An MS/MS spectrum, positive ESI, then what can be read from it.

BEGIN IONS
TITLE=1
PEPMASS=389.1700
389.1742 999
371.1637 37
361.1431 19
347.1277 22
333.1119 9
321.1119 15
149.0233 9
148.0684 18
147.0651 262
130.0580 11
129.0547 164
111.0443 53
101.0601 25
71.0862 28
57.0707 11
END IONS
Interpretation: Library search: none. Ranked ion formulas (unconfirmed): C16H31NaO7P+ 0.55; C20H25N2O6+ 0.25. The first would be C16H31O7P as [M+Na]+. Under C16H31NaO7P+: fragment formulas: 147.0651 C6H11O4+, 129.0547 C6H9O3+, 111.0443 C6H7O2+, 101.0601 C5H9O2+, 71.0862 C5H11+, 57.0707 C4H9+. Retention time: 3776 s.

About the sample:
Species: Aspergillus nidulans
Mass spectrometer: Q Exactive
Preparation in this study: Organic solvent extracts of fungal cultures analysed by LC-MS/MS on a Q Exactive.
Extract: organic solvent extract
Genotype: wild type
Strain: FGSC A4
Project: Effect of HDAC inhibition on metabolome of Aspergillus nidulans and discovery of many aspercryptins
